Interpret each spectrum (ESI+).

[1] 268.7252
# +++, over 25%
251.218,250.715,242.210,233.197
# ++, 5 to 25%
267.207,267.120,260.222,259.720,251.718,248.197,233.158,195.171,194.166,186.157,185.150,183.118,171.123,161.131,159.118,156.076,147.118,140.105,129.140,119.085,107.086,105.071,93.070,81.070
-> Neutral losses: H2O to 250.715. No confident formula. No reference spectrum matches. Eluted at 177 s.

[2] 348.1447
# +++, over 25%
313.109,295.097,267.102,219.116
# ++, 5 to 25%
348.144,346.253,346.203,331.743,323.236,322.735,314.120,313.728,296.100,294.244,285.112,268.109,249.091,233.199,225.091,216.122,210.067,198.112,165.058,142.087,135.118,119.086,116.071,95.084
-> Tentative composition C18H22NO6+. Eluted at 180 s.

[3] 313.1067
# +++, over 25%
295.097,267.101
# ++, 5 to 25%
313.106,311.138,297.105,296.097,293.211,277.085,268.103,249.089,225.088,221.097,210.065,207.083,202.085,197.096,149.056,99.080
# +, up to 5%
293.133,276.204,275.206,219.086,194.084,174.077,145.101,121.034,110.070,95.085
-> Ion C18H17O5+, likely [M+H]+ of C18H16O5; structure open. This scan alone may not settle the call. Estimated probability 0.84. Eluted at 181 s.
Annotated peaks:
- m/z 95.085 C7H11+
- m/z 99.080 C6H11O+
- m/z 197.096 C14H13O+ loss of C4H4O4
- m/z 267.101 C17H15O3+ loss of CH2O2
- m/z 277.085 C18H13O3+ loss of 2 H2O
- m/z 295.097 C18H15O4+ loss of H2O
- m/z 313.106 C18H17O5+ precursor

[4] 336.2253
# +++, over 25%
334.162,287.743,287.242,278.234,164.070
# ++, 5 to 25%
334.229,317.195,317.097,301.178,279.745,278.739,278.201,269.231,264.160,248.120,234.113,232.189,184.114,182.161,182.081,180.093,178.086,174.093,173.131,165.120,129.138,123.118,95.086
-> Tentative composition C20H31O4+. What was isolated is the M+1 isotope of that ion. Eluted at 184 s.

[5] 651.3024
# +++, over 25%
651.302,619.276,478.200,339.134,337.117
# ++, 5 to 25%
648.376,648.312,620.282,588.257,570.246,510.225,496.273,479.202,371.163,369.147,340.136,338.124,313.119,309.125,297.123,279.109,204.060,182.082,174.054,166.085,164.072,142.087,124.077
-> Ion C34H43N4O9+, likely [M+H]+ of C34H42N4O9; structure open. Likely class: Tetrapyrroles and derivatives. Estimated probability 0.84. Eluted at 185 s.
Annotated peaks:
- m/z 142.087 C7H12NO2+
- m/z 182.082 C9H12NO3+
- m/z 279.109 C12H15N4O4+
- m/z 297.123 C17H17N2O3+
- m/z 309.125 C18H17N2O3+
- m/z 313.119 C17H17N2O4+
- m/z 337.117 C19H17N2O4+
- m/z 338.124 C16H20NO7+
- m/z 339.134 C19H19N2O4+
- m/z 371.163 C25H23O3+
- m/z 478.200 C31H28NO4+ loss of C3H15N3O5
- m/z 496.273 C32H36N2O3+•
- m/z 570.246 C29H36N3O9+ loss of C5H7N
- m/z 619.276 C33H39N4O8+ loss of CH4O
- m/z 651.302 C34H43N4O9+ precursor
Chance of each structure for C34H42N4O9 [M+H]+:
- COC(=O)C1C(=O)c2c([nH]c(CC3NC(=O)C(C)=C3CCO)c2C)C1c1[nH]c(CC2NC(=O)C(CCO)=C2C)c(C)c1CCC(=O)O (in silico) (0.17)
- something else (0.83)

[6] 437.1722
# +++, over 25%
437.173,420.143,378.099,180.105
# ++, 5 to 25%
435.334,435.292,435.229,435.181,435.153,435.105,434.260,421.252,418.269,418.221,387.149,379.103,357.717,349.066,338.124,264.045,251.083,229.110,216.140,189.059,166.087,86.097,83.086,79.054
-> Neutral losses: C3H9N to 378.099. Small ions: 166.087 C9H12NO2+, 86.097 C5H12N+, 83.086 C6H11+, 79.054 C6H7+. Commonly read as 86.097 (leucine or isoleucine immonium), though other structures fit. No confident formula. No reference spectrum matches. Eluted at 186 s.

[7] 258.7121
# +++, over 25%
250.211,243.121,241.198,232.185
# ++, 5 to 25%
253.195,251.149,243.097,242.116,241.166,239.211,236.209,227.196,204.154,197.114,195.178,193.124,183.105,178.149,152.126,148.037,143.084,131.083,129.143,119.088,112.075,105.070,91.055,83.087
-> No confident formula. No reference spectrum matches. Eluted at 188 s.

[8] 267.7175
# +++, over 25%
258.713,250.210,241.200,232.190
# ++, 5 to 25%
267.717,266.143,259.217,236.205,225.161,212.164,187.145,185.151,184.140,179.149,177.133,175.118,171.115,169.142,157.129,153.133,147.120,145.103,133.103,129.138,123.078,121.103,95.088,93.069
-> No confident formula. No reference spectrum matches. Eluted at 189 s.

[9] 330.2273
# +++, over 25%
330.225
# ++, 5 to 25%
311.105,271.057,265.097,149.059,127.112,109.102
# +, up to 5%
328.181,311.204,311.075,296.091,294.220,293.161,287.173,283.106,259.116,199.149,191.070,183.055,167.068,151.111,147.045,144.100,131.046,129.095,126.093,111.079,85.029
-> Small ions: 127.112 C8H15O+, 109.102 C8H13+. No confident formula. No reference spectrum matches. Eluted at 190 s.

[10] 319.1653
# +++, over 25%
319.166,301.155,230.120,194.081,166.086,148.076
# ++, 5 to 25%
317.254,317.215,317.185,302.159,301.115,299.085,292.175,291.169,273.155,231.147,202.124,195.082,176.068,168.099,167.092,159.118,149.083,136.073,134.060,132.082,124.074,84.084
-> Ion C17H23N2O4+, likely [M+H]+ of C17H22N2O4; structure open. This scan alone may not settle the call. Estimated probability 0.75. Eluted at 190 s.
Annotated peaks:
- m/z 132.082 C9H10N+ loss of C8H13NO4
- m/z 134.060 C8H8NO+ loss of C9H15NO3
- m/z 148.076 C9H10NO+ loss of C8H13NO3
- m/z 149.083 C9H11NO+•
- m/z 159.118 C12H15+ loss of C5H8N2O4
- m/z 166.086 C9H12NO2+ loss of C8H11NO2
- m/z 194.081 C10H12NO3+ loss of C7H11NO
- m/z 301.155 C17H21N2O3+ loss of H2O
- m/z 319.166 C17H23N2O4+ precursor
Chance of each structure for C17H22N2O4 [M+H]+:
- CCc1c(Cc2[nH]c(C(=O)O)c(C)c2CC)[nH]c(C(=O)O)c1C (0.11)
- something else (0.89)

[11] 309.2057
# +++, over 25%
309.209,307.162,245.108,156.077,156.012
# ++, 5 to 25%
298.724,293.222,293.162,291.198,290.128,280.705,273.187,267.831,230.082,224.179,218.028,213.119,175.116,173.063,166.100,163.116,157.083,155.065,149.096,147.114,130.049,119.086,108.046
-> Tentative composition C18H29O4+. Eluted at 193 s.

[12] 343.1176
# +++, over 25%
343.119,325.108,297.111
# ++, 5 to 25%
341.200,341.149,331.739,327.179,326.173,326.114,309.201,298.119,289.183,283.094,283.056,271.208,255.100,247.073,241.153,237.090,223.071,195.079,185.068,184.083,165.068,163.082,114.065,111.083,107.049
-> Ion C19H19O6+, likely [M+H]+ of C19H18O6; structure open. Estimated probability 0.70. Eluted at 194 s.
Annotated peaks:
- m/z 107.049 C7H7O+
- m/z 297.111 C18H17O4+ loss of CH2O2
- m/z 298.119 C18H18O4+•
- m/z 325.108 C19H17O5+ loss of H2O
- m/z 343.119 C19H19O6+ precursor

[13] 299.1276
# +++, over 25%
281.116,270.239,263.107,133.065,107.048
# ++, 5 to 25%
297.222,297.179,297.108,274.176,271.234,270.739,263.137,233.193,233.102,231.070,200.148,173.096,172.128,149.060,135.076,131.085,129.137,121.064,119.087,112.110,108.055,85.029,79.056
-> Tentatively Enterolactone, O=C1OCC(Cc2cccc(O)c2)C1Cc1cccc(O)c1 (C18H18O4, [M+H]+). Eluted at 195 s.

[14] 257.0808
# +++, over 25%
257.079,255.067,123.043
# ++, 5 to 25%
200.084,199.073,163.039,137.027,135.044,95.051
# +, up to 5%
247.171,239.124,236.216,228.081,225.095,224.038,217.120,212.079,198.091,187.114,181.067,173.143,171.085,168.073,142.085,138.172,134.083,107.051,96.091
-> No confident formula. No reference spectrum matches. Eluted at 196 s.

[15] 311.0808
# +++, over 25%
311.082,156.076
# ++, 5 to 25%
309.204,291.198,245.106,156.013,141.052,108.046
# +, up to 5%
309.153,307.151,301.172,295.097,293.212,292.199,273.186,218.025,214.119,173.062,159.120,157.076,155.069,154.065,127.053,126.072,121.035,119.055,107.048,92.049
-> Tentatively Sulfadimethoxine, COc1cc(NS(=O)(=O)c2ccc(N)cc2)nc(OC)n1 (C12H14N4O4S, [M+H]+). Likely class: Benzene and substituted derivatives. Estimated probability 0.58. Eluted at 197 s.
Annotated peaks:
- m/z 92.049 C6H6N+
- m/z 141.052 C5H7N3O2+•
- m/z 156.076 C6H10N3O2+ loss of C6H5NO2S
- m/z 157.076 C10H9N2+ loss of C2H6N2O4S
- m/z 311.082 C12H15N4O4S+ precursor
Chance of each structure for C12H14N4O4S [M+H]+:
- Sulfadimethoxine, COc1cc(NS(=O)(=O)c2ccc(N)cc2)nc(OC)n1 (0.58)
- Sulfadoxine, COc1ncnc(NS(=O)(=O)c2ccc(N)cc2)c1OC (0.20)
- sulphamoprine, COc1cc(OC)nc(NS(=O)(=O)c2ccc(N)cc2)n1 (0.14)
- something else (0.08)

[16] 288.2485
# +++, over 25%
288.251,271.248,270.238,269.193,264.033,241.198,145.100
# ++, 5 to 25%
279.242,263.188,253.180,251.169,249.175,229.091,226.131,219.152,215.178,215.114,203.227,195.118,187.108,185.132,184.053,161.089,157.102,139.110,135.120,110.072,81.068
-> Neutral losses: H2O to 270.238. No confident formula. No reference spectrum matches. Eluted at 198 s.

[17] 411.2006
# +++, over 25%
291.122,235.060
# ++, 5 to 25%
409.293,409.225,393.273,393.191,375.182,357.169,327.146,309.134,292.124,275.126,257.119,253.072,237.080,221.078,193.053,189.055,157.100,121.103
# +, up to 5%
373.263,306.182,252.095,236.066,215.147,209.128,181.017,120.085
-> Ion C21H31O8+, likely [M+H]+ of C21H30O8; structure open. Estimated probability 0.70. Eluted at 200 s.
Annotated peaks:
- m/z 189.055 C11H9O3+
- m/z 235.060 C12H11O5+ loss of C9H20O3
- m/z 291.122 C16H19O5+ loss of C5H12O3
- m/z 309.134 C16H21O6+ loss of C5H10O2
- m/z 357.169 C21H25O5+ loss of 3 H2O
- m/z 375.182 C21H27O6+ loss of 2 H2O
- m/z 393.191 C21H29O7+ loss of H2O

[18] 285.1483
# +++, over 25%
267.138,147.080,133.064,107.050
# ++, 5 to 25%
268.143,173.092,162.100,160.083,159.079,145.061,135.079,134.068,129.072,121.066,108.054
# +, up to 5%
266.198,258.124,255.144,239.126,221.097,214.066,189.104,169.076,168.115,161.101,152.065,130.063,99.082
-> The ion is C18H21O3+. This scan alone may not settle the call. Estimated probability 0.97. Eluted at 202 s.
Annotated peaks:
- m/z 107.050 C7H7O+ loss of C11H14O2
- m/z 121.066 C8H9O+ loss of C10H12O2
- m/z 133.064 C9H9O+ loss of C9H12O2
- m/z 147.080 C10H11O+ loss of C8H10O2
- m/z 267.138 C18H19O2+ loss of H2O
Chance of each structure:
- Enterodiol, OCC(Cc1cccc(O)c1)C(CO)Cc1cccc(O)c1 as [M+H-H2O]+ (0.30)
- Oc1cccc(CC2COCC2Cc2cccc(O)c2)c1 as [M+H]+ (0.08)
- something else (0.62)

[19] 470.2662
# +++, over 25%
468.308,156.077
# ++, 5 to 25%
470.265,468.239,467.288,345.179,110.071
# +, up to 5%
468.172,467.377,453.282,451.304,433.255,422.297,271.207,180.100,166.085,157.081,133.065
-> Small ions: 156.077 C6H10N3O2+, 110.071 C5H8N3+. No confident formula. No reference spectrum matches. Eluted at 204 s.

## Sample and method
Source: Mus musculus
Instrument: Bruker impact HD (Q-TOF)
Time: embryonic day 17.5
Material: cecum
Dataset: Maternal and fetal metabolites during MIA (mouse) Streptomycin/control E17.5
